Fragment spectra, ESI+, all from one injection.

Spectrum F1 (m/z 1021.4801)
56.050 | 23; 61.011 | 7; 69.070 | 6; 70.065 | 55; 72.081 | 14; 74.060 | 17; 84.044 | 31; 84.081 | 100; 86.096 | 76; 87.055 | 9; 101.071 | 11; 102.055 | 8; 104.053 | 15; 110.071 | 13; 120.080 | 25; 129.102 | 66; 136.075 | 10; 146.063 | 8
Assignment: Low-mass fragments fit 120.080 C8H10N+, 110.071 C5H8N3+, 102.055 C4H8NO2+, 101.071 C4H9N2O+, 87.055 C3H7N2O+, 86.096 C5H12N+, 84.081 C5H10N+, 84.044 C4H6NO+, 74.060 C3H8NO+, 72.081 C4H10N+, 70.065 C4H8N+, 69.070 C5H9+, 56.050 C3H6N+. Formula: undetermined. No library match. RT = 6.5 min

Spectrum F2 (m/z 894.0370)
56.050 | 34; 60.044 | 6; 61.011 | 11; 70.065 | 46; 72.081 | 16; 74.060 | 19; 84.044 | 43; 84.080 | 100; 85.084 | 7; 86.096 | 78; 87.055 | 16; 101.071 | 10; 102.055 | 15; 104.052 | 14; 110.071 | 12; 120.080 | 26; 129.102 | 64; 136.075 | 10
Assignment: Low-mass fragments fit 120.080 C8H10N+, 102.055 C4H8NO2+, 101.071 C4H9N2O+, 87.055 C3H7N2O+, 86.096 C5H12N+, 84.080 C5H10N+, 84.044 C4H6NO+, 74.060 C3H8NO+, 72.081 C4H10N+, 70.065 C4H8N+, 60.044 C2H6NO+, 56.050 C3H6N+. Formula: undetermined. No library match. RT = 6.5 min

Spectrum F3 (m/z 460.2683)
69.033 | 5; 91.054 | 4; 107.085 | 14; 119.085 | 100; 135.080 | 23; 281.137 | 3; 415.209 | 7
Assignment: Ion formula probably C26H38NO6+. This scan alone may not settle the call. RT = 6.6 min.
Annotated peaks: 69.033 C4H5O+; 107.085 C8H11+; 119.085 C9H11+; 135.080 C9H11O+; 415.209 C24H31O6+ (C2H7N lost)

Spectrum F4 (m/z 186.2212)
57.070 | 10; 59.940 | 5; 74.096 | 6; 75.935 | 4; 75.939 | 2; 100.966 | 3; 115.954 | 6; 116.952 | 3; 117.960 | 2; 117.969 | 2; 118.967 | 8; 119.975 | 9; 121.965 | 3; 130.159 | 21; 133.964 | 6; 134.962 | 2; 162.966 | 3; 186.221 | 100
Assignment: Composition C12H28N+; not identified further. RT = 6.6 min

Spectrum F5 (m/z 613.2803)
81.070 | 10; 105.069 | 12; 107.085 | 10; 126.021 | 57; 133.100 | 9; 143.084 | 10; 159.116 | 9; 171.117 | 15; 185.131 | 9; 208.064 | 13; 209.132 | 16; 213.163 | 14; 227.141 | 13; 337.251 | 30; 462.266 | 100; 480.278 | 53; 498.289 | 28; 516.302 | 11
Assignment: Tentatively 3-Sulfocholyltaurine, CC(CCC(=O)NCCS(=O)(=O)O)C1CCC2C3C(O)CC4CC(OS(=O)(=O)O)CCC4(C)C3CC(O)C12C or a related isomer (C26H45NO10S2, [M+NH4]+). Likely class: Steroids and steroid derivatives. RT = 6.6 min.
Possible structures for C26H45NO10S2 [M+NH4]+ (probability): 3-Sulfocholyltaurine, CC(CCC(=O)NCCS(=O)(=O)O)C1CCC2C3C(O)CC4CC(OS(=O)(=O)O)CCC4(C)C3CC(O)C12C (26%); CC(CCC(=O)NCCS(=O)(=O)O)C1CCC2C3C(OS(=O)(=O)O)CC4CC(O)CCC4(C)C3CC(O)C12C (16%); none of these (58%)
Annotated peaks: 81.070 C6H9+; 105.069 C8H9+; 107.085 C8H11+; 126.021 C2H8NO3S+; 133.100 C10H13+; 143.084 C11H11+; 159.116 C12H15+; 171.117 C13H15+; 208.064 C7H14NO4S+; 213.163 C16H21+; 227.141 C16H19O+; 462.266 C22H40NO9+ (C4H9NOS2 lost); 498.289 C23H48NO6S2+ (C3HNO4 lost); 516.302 C25H44N2O9+•

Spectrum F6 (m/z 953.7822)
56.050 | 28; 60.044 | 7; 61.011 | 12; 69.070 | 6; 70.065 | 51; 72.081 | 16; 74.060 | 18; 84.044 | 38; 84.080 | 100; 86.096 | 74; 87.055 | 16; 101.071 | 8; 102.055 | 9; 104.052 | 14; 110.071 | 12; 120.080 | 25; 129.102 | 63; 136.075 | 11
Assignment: Low-mass fragments fit 120.080 C8H10N+, 110.071 C5H8N3+, 102.055 C4H8NO2+, 101.071 C4H9N2O+, 87.055 C3H7N2O+, 86.096 C5H12N+, 84.080 C5H10N+, 84.044 C4H6NO+, 74.060 C3H8NO+, 72.081 C4H10N+, 70.065 C4H8N+, 69.070 C5H9+, 60.044 C2H6NO+, 56.050 C3H6N+. Formula: undetermined. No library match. RT = 6.6 min

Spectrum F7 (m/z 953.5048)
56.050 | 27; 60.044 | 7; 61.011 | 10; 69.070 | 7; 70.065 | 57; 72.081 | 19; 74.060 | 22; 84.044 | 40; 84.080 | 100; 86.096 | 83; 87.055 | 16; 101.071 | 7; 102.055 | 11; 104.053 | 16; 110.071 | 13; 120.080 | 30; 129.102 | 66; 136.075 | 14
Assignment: Low-mass fragments fit 120.080 C8H10N+, 102.055 C4H8NO2+, 101.071 C4H9N2O+, 87.055 C3H7N2O+, 86.096 C5H12N+, 84.080 C5H10N+, 84.044 C4H6NO+, 74.060 C3H8NO+, 72.081 C4H10N+, 70.065 C4H8N+, 69.070 C5H9+, 60.044 C2H6NO+, 56.050 C3H6N+. Formula: undetermined. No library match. RT = 6.6 min

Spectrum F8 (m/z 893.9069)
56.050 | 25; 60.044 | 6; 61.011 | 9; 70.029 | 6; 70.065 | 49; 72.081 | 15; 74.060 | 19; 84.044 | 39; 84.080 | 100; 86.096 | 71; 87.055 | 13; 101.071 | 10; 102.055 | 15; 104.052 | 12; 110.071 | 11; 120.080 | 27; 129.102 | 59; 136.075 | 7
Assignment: Low-mass fragments fit 120.080 C8H10N+, 102.055 C4H8NO2+, 101.071 C4H9N2O+, 87.055 C3H7N2O+, 86.096 C5H12N+, 84.080 C5H10N+, 84.044 C4H6NO+, 74.060 C3H8NO+, 72.081 C4H10N+, 70.065 C4H8N+, 70.029 C3H4NO+, 60.044 C2H6NO+, 56.050 C3H6N+. Formula: undetermined. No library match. RT = 6.6 min

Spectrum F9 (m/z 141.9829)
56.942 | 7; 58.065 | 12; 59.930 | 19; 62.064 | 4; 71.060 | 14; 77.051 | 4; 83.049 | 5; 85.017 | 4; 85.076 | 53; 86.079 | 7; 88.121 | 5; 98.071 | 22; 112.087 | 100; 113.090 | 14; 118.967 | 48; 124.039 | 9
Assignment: Formula: undetermined. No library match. RT = 6.7 min

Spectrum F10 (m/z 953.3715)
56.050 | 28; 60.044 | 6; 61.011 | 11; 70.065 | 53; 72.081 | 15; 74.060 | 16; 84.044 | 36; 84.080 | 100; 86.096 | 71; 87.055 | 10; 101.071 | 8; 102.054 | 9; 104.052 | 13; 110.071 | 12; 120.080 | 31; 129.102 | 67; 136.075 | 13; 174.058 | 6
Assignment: Low-mass fragments fit 136.075 C8H10NO+, 120.080 C8H10N+, 102.054 C4H8NO2+, 101.071 C4H9N2O+, 87.055 C3H7N2O+, 86.096 C5H12N+, 84.080 C5H10N+, 84.044 C4H6NO+, 74.060 C3H8NO+, 72.081 C4H10N+, 70.065 C4H8N+, 60.044 C2H6NO+, 56.050 C3H6N+. Formula: undetermined. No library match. RT = 6.7 min

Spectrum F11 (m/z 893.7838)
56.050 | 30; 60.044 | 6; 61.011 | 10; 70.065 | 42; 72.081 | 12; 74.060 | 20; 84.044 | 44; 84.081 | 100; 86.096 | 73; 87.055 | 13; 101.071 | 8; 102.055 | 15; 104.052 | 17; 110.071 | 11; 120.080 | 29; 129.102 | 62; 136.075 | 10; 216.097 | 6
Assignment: Low-mass fragments fit 136.075 C8H10NO+, 120.080 C8H10N+, 102.055 C4H8NO2+, 101.071 C4H9N2O+, 87.055 C3H7N2O+, 86.096 C5H12N+, 84.081 C5H10N+, 84.044 C4H6NO+, 74.060 C3H8NO+, 72.081 C4H10N+, 70.065 C4H8N+, 60.044 C2H6NO+, 56.050 C3H6N+. Formula: undetermined. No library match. RT = 6.7 min

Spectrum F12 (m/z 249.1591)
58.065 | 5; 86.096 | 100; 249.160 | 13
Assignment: Ion formula probably C14H21N2O2+. RT = 6.9 min.
Possible structures for C14H20N2O2 [M+H]+ (probability): N-(4-acetylphenyl)-2-(diethylamino)acetamide, CCN(CC)CC(=O)Nc1ccc(C(C)=O)cc1 (15%); N-(4-acetylphenyl)-2-(ethylamino)-2-methylpropanamide, CCNC(C)(C)C(=O)Nc1ccc(C(C)=O)cc1 (3%); none of these (82%)
Annotated peaks: 58.065 C3H8N+ (C11H13NO2 lost); 86.096 C5H12N+ (C9H9NO2 lost); 249.160 precursor

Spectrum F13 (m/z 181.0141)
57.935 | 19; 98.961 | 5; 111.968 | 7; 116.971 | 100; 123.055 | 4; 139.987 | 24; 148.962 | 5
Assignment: Reads as inorganic or metal-containing ion. RT = 6.9 min

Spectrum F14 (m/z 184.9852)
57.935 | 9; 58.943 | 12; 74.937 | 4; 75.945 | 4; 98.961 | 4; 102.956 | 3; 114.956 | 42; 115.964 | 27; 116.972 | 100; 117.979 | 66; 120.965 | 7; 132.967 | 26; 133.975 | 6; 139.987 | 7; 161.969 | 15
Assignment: Reads as inorganic or metal-containing ion. RT = 6.9 min

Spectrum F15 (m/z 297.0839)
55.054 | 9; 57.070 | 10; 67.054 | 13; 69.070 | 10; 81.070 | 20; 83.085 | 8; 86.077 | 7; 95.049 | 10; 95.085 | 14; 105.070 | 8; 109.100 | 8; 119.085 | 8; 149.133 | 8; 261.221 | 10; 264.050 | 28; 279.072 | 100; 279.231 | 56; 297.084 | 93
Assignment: Tentatively Flunixin, Cc1c(Nc2ncccc2C(=O)O)cccc1C(F)(F)F (C14H11F3N2O2, [M+H]+). Likely class: Benzene and substituted derivatives. RT = 7.0 min.
Possible structures for C14H11F3N2O2 [M+H]+ (probability): Flunixin, Cc1c(Nc2ncccc2C(=O)O)cccc1C(F)(F)F (58%); Cc1ccc(C(F)(F)F)cc1Nc1ncccc1C(=O)O (4%); none of these (38%)
Annotated peaks: 55.054 C4H7+; 57.070 C4H9+; 67.054 C5H7+; 69.070 C5H9+; 81.070 C6H9+; 83.085 C6H11+; 95.049 C6H7O+; 95.085 C7H11+; 119.085 C9H11+ (C5HF3N2O2 lost); 264.050 C13H7F3N2O+•; 279.072 C14H10F3N2O+ (H2O lost); 297.084 precursor

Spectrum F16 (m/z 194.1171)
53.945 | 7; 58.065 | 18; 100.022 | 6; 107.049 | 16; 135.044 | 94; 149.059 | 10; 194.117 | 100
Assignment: Tentatively (4-carboxyphenyl)methyl-trimethylazanium, C[N+](C)(C)Cc1ccc(C(=O)O)cc1 (C11H16NO2, [M]+). RT = 7.0 min.
Possible structures for C11H16NO2 [M]+ (probability): (4-carboxyphenyl)methyl-trimethylazanium, C[N+](C)(C)Cc1ccc(C(=O)O)cc1 (57%); (3-carboxyphenyl)methyl-trimethylazanium, C[N+](C)(C)Cc1cccc(C(=O)O)c1 (6%); none of these (37%)
Annotated peaks: 58.065 C3H8N+ (C8H8O2 lost); 107.049 C7H7O+ (C4H9NO lost); 135.044 C8H7O2+ (C3H9N lost); 149.059 C9H9O2+ (C2H7N lost); 194.117 precursor

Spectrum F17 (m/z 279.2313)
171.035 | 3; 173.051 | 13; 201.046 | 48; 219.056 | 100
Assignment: Composition C18H31O2+; not identified further. This scan alone may not settle the call. RT = 7.1 min

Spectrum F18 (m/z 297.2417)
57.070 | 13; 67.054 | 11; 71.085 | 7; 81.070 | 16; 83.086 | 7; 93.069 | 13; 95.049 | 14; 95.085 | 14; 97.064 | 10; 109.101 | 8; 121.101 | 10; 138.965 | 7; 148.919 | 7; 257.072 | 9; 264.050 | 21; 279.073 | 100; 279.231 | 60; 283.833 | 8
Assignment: Composition C18H33O3+; not identified further. RT = 7.1 min.
Annotated peaks: 57.070 C4H9+; 67.054 C5H7+; 71.085 C5H11+; 81.070 C6H9+; 83.086 C6H11+; 93.069 C7H9+; 95.049 C6H7O+; 95.085 C7H11+; 97.064 C6H9O+; 109.101 C8H13+ (C10H20O3 lost); 121.101 C9H13+ (C9H20O3 lost); 279.231 C18H31O2+ (H2O lost)

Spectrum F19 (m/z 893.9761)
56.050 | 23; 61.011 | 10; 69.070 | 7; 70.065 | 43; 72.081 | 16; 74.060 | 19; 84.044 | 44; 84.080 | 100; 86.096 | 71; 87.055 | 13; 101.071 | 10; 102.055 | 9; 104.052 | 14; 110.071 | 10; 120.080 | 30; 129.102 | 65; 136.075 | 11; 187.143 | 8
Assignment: Low-mass fragments fit 136.075 C8H10NO+, 129.102 C6H13N2O+, 120.080 C8H10N+, 110.071 C5H8N3+, 102.055 C4H8NO2+, 101.071 C4H9N2O+, 87.055 C3H7N2O+, 86.096 C5H12N+, 84.080 C5H10N+, 84.044 C4H6NO+, 74.060 C3H8NO+, 72.081 C4H10N+, 70.065 C4H8N+, 69.070 C5H9+, 56.050 C3H6N+. Formula: undetermined. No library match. RT = 7.1 min

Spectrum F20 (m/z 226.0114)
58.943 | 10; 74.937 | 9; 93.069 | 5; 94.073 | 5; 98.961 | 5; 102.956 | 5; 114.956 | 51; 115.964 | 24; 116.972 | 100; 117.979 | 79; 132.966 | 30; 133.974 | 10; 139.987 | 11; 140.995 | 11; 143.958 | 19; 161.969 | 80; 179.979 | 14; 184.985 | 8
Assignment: Reads as inorganic or metal-containing ion. RT = 7.1 min

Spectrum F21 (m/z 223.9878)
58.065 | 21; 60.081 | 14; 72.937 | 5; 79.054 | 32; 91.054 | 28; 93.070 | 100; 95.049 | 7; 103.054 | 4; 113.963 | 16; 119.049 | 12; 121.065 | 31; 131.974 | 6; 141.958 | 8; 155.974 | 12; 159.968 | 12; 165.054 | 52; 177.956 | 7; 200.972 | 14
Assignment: Formula: undetermined. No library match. RT = 7.1 min

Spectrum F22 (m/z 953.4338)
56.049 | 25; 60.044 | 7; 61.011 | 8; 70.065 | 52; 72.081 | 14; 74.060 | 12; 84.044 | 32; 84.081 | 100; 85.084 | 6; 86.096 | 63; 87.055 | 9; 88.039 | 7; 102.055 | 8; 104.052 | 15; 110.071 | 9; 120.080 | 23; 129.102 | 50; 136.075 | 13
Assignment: Low-mass fragments fit 120.080 C8H10N+, 102.055 C4H8NO2+, 88.039 C3H6NO2+, 87.055 C3H7N2O+, 86.096 C5H12N+, 84.081 C5H10N+, 84.044 C4H6NO+, 74.060 C3H8NO+, 72.081 C4H10N+, 70.065 C4H8N+, 60.044 C2H6NO+, 56.049 C3H6N+. Formula: undetermined. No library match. RT = 7.2 min

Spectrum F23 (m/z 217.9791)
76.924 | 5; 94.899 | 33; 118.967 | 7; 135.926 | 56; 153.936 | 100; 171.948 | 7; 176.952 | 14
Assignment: Reads as inorganic or metal-containing ion. RT = 7.2 min

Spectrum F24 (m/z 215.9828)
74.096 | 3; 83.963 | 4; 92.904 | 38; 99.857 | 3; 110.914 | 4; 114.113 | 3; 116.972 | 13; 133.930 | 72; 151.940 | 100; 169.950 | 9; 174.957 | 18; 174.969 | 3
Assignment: Reads as inorganic or metal-containing ion. RT = 7.2 min

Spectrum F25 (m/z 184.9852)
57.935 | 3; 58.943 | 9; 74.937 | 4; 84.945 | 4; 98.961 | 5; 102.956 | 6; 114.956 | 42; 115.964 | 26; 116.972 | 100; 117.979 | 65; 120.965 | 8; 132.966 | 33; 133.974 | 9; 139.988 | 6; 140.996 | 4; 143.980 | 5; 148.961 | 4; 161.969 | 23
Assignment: Reads as inorganic or metal-containing ion. RT = 7.3 min

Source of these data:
Sample origin: Mus musculus
Mass spectrometer: Q Exactive
Method: Q Exactive
Material: feces
Strain: C57BL/6J
Study: Hyperglycemic Gut Antibiotic Resilience
Accession: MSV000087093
